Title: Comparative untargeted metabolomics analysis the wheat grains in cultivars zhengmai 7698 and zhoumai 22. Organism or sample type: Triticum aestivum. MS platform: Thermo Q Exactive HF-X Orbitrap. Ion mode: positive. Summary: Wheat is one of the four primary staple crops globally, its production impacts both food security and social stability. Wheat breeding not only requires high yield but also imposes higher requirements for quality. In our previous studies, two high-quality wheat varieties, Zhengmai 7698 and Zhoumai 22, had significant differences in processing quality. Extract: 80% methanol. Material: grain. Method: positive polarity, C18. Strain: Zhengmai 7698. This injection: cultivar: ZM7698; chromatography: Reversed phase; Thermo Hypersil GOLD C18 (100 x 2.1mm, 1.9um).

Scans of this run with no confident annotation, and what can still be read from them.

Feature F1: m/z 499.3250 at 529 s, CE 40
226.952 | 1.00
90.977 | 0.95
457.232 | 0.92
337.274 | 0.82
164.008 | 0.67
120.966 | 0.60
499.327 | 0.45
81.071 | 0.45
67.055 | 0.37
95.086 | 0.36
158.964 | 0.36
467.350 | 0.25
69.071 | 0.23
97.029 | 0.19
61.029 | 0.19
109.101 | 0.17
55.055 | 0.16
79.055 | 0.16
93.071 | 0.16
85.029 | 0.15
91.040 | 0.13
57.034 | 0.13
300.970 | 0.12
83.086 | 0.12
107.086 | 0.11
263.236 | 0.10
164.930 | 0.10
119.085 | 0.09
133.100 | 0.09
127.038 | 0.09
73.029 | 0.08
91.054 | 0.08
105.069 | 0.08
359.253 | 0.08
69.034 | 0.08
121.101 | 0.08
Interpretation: Losses from the precursor: C6H10O5 to 337.274. Small ions: 109.101 C8H13+, 107.086 C8H11+, 97.029 C5H5O2+, 95.086 C7H11+, 93.071 C7H9+, 91.054 C7H7+, 91.040 C3H7O3+, 85.029 C4H5O2+, 83.086 C6H11+, 81.071 C6H9+, 79.055 C6H7+, 73.029 C3H5O2+, 69.071 C5H9+, 69.034 C4H5O+, 67.055 C5H7+, 61.029 C2H5O2+, 57.034 C3H5O+, 55.055 C4H7+. Formula: undetermined. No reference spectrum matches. The spectrum may be mixed.

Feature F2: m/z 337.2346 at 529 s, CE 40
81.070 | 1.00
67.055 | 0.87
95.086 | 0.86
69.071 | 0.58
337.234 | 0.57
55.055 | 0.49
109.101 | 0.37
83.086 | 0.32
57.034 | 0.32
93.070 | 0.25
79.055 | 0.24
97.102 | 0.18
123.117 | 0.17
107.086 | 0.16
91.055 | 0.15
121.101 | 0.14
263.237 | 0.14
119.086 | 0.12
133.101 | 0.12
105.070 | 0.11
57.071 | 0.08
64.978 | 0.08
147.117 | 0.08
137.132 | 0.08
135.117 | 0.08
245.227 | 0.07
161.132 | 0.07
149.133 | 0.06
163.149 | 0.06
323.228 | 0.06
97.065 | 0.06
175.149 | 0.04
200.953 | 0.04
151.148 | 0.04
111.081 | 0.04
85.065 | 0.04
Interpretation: Tentative composition C18H34NaO4+. The spectrum may be mixed.
Assigned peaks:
337.234 C18H34NaO4+ (precursor)
263.237 C18H31O+ (H3NaO3 lost)
245.227 C18H29+ (H5NaO4 lost)
175.149 C13H19+
163.149 C12H19+
161.132 C12H17+
149.133 C11H17+
147.117 C11H15+
137.132 C10H17+
135.117 C10H15+
133.101 C10H13+
123.117 C9H15+
121.101 C9H13+
119.086 C9H11+
109.101 C8H13+
107.086 C8H11+
105.070 C8H9+
97.102 C7H13+
97.065 C6H9O+
95.086 C7H11+
93.070 C7H9+
91.055 C7H7+
83.086 C6H11+
81.070 C6H9+
79.055 C6H7+
69.071 C5H9+
67.055 C5H7+
57.071 C4H9+
57.034 C3H5O+
55.055 C4H7+

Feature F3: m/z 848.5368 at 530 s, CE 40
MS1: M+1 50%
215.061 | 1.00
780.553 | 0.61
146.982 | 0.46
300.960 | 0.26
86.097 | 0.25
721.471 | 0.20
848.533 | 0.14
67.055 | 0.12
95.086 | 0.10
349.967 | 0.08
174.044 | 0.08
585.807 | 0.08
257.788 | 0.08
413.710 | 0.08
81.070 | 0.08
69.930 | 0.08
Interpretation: Small ions: 95.086 C7H11+, 86.097 C5H12N+, 81.070 C6H9+, 67.055 C5H7+. Formula: undetermined. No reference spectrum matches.

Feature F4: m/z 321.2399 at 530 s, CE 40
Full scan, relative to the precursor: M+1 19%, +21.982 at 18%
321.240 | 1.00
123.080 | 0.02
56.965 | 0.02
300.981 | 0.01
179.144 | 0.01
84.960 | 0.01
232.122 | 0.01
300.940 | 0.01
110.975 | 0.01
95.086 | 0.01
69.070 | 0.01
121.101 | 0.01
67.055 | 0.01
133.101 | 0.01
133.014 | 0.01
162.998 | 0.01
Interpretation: Small ions: 121.101 C9H13+, 95.086 C7H11+, 69.070 C5H9+, 67.055 C5H7+. Formula: undetermined. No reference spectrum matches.

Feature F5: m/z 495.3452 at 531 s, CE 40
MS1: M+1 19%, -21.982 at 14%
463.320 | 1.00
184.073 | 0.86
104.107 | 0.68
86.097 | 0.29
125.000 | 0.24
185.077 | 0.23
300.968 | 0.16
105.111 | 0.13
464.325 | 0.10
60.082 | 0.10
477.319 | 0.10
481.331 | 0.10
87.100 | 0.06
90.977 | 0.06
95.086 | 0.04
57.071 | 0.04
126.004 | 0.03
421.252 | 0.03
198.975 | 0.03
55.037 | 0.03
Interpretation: Losses from the precursor: CH4O to 463.320. Small ions: 104.107 C5H14NO+, 86.097 C5H12N+, 60.082 C3H10N+. Formula: undetermined. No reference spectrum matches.

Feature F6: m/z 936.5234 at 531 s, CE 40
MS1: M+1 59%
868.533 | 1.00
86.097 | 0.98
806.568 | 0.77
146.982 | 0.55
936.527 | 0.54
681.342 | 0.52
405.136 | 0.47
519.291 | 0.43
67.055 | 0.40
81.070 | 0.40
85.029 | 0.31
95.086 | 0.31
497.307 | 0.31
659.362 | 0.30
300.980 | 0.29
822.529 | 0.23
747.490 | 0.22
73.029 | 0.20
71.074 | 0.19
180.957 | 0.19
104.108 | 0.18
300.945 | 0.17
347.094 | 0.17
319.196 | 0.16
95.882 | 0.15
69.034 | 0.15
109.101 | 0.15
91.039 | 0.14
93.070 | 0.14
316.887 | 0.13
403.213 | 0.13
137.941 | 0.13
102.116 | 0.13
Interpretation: Small ions: 109.101 C8H13+, 104.108 C5H14NO+, 95.086 C7H11+, 93.070 C7H9+, 91.039 C3H7O3+, 86.097 C5H12N+, 85.029 C4H5O2+, 81.070 C6H9+, 73.029 C3H5O2+, 69.034 C4H5O+, 67.055 C5H7+. Formula: undetermined. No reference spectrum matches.

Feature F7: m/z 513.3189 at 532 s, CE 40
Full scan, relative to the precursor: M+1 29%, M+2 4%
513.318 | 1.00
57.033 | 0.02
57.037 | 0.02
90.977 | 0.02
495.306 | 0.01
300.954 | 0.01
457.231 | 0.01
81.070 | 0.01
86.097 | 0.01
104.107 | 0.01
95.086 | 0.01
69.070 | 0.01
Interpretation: Small ions: 104.107 C5H14NO+, 95.086 C7H11+, 86.097 C5H12N+, 81.070 C6H9+, 69.070 C5H9+, 57.033 C3H5O+. Formula: undetermined. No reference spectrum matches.

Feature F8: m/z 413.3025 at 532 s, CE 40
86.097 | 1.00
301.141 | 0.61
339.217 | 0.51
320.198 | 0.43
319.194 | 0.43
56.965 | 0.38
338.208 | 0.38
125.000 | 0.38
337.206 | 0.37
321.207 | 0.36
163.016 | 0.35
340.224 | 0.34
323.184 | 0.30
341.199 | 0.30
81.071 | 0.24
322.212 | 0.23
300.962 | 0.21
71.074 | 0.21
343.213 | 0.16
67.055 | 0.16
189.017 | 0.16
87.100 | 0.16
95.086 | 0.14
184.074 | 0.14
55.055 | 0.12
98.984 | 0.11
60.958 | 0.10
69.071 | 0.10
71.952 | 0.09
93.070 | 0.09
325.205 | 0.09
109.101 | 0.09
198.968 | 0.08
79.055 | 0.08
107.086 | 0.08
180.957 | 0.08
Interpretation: Small ions: 109.101 C8H13+, 107.086 C8H11+, 95.086 C7H11+, 93.070 C7H9+, 86.097 C5H12N+, 81.071 C6H9+, 79.055 C6H7+, 69.071 C5H9+, 67.055 C5H7+, 55.055 C4H7+. Formula: undetermined. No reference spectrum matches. The spectrum may be mixed.

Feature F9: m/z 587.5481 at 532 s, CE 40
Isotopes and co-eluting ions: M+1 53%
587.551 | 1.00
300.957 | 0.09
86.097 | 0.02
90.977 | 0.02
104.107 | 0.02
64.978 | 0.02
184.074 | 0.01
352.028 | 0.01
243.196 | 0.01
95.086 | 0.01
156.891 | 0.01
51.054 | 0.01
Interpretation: Small ions: 104.107 C5H14NO+, 95.086 C7H11+, 86.097 C5H12N+. Formula: undetermined. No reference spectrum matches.

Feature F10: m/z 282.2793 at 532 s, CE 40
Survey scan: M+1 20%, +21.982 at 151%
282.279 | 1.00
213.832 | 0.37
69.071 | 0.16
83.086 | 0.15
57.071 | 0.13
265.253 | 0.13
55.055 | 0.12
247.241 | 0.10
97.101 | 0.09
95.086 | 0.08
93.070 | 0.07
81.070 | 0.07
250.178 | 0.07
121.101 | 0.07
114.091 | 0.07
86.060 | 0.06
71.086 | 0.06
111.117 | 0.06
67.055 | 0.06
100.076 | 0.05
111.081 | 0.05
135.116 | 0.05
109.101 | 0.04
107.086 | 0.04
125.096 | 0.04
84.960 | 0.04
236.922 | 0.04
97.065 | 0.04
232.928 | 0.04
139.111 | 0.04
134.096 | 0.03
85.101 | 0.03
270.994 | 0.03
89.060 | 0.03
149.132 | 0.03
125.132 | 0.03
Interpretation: The ion is C18H36NO+. Class: Fatty Acyls.
Assigned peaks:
282.279 C18H36NO+ (precursor)
265.253 C18H33O+ (NH3 lost)
149.132 C11H17+
139.111 C9H15O+
135.116 C10H15+
125.132 C9H17+
125.096 C8H13O+
121.101 C9H13+
114.091 C6H12NO+
111.117 C8H15+
111.081 C7H11O+
109.101 C8H13+
107.086 C8H11+
100.076 C5H10NO+
97.101 C7H13+
97.065 C6H9O+
95.086 C7H11+
93.070 C7H9+
86.060 C4H8NO+
85.101 C6H13+
83.086 C6H11+
81.070 C6H9+
71.086 C5H11+
69.071 C5H9+
67.055 C5H7+
57.071 C4H9+
55.055 C4H7+

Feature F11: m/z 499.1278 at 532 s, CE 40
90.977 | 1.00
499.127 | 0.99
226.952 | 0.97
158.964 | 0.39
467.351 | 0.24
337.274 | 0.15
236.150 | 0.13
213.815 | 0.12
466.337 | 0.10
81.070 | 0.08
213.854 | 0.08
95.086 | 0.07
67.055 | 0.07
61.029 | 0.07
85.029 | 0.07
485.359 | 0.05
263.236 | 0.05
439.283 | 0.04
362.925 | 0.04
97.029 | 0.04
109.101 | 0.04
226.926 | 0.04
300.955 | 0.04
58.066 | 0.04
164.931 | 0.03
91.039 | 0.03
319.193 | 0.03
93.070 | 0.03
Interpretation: Small ions: 95.086 C7H11+, 85.029 C4H5O2+, 81.070 C6H9+, 67.055 C5H7+, 61.029 C2H5O2+. Formula: undetermined. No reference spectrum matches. The spectrum may be mixed.

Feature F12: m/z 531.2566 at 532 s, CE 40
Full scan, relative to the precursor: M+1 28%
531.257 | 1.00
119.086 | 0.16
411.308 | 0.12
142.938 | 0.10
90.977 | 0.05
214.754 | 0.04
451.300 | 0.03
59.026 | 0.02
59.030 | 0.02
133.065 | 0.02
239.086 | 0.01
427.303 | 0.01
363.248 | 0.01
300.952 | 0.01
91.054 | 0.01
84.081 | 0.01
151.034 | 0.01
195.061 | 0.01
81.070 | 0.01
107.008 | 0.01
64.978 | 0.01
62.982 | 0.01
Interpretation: Losses from the precursor: SO3 to 451.300. Small ions: 119.086 C9H11+, 91.054 C7H7+. Formula: undetermined. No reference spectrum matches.

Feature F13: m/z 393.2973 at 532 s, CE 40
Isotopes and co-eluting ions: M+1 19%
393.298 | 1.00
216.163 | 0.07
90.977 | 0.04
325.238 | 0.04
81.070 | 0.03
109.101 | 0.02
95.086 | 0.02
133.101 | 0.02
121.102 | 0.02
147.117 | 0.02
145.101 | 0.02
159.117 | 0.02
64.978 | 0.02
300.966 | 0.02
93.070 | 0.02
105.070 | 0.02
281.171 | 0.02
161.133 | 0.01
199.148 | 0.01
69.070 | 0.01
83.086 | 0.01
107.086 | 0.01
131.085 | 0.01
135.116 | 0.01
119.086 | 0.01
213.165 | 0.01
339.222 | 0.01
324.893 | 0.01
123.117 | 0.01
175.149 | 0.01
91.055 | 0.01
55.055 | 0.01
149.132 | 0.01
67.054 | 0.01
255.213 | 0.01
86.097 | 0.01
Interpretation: Small ions: 161.133 C12H17+, 159.117 C12H15+, 149.132 C11H17+, 147.117 C11H15+, 145.101 C11H13+, 133.101 C10H13+, 123.117 C9H15+, 121.102 C9H13+, 119.086 C9H11+, 109.101 C8H13+, 107.086 C8H11+, 105.070 C8H9+, 95.086 C7H11+, 93.070 C7H9+, 91.055 C7H7+, 86.097 C5H12N+, 83.086 C6H11+, 81.070 C6H9+, 69.070 C5H9+, 67.054 C5H7+, 55.055 C4H7+. Formula: undetermined. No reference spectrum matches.

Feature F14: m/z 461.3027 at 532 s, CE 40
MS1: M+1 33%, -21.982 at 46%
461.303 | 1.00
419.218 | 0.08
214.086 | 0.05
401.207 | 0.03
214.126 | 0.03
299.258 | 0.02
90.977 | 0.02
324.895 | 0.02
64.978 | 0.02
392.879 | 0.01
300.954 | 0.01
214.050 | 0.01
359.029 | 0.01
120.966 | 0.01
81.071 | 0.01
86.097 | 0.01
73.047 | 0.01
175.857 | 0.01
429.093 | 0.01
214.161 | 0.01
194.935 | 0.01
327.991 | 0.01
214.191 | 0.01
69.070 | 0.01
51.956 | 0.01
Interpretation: Small ions: 86.097 C5H12N+, 81.071 C6H9+, 69.070 C5H9+. Formula: undetermined. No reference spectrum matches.

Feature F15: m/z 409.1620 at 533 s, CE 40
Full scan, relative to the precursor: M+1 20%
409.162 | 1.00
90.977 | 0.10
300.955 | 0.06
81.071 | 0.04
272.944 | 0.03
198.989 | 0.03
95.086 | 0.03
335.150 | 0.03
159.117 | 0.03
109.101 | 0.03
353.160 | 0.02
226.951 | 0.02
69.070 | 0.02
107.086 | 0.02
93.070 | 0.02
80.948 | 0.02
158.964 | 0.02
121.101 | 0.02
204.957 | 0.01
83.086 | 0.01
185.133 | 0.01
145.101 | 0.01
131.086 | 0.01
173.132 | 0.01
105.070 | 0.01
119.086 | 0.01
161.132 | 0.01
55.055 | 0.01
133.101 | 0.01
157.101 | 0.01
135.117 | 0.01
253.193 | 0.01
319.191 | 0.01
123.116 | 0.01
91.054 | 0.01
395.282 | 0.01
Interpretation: Small ions: 159.117 C12H15+, 157.101 C12H13+, 135.117 C10H15+, 133.101 C10H13+, 131.086 C10H11+, 119.086 C9H11+, 109.101 C8H13+, 107.086 C8H11+, 105.070 C8H9+, 95.086 C7H11+, 93.070 C7H9+, 91.054 C7H7+, 83.086 C6H11+, 81.071 C6H9+, 69.070 C5H9+. Formula: undetermined. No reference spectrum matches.

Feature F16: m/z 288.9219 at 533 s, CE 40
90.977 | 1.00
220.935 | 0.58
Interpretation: Reads as inorganic or metal-containing ion. This scan alone may not settle the call. The spectrum may be mixed.
